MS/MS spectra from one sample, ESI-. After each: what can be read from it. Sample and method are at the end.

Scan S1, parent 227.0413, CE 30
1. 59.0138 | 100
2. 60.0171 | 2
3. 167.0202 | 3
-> By mass alone: 59.0138 C2H3O2-. Ranked ion formulas (unconfirmed): C6H11O9- 0.37; C7H15O4S2- 0.29. Elutes at 622 s.

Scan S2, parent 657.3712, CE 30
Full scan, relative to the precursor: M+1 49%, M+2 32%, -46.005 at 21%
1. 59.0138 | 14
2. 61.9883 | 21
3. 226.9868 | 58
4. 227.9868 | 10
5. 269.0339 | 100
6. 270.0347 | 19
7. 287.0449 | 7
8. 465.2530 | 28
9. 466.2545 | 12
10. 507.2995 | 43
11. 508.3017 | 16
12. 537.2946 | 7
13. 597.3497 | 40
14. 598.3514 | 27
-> Neutral losses: C2H4O2 to 597.3497. By mass alone: 59.0138 C2H3O2-. Elutes at 624 s.

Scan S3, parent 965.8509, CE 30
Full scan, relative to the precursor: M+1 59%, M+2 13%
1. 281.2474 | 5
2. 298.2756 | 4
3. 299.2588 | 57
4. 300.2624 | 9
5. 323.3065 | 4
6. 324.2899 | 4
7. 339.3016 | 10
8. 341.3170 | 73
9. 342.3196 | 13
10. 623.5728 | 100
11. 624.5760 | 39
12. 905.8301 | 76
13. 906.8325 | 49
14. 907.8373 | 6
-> Ion formula probably C58H113N2O8-. Confidence 0.51. Elutes at 626 s.
Peaks:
- 298.2756 C18H36NO2-
- 299.2588 C18H35O3-
- 323.3065 C20H39N2O-
- 324.2899 C20H38NO2-
- 339.3016 C20H39N2O2-
- 341.3170 C20H41N2O2-
- 623.5728 C38H75N2O4-
- 905.8301 C56H109N2O6-
Ranked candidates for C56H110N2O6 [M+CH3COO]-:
- 0.13 CCCCCCC(O)CCCCCCCCCCC(=O)NCCN(C(=O)CCCCCCCCCCC(O)CCCCCC)C(=O)CCCCCCCCCCC(O)CCCCCC (in silico)
- 0.87 other

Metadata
Species: Homo sapiens
Mass spectrometer: Thermo Q Exactive Orbitrap
Material: blood serum
Treatment: placebo
Clinical group: healthy control
This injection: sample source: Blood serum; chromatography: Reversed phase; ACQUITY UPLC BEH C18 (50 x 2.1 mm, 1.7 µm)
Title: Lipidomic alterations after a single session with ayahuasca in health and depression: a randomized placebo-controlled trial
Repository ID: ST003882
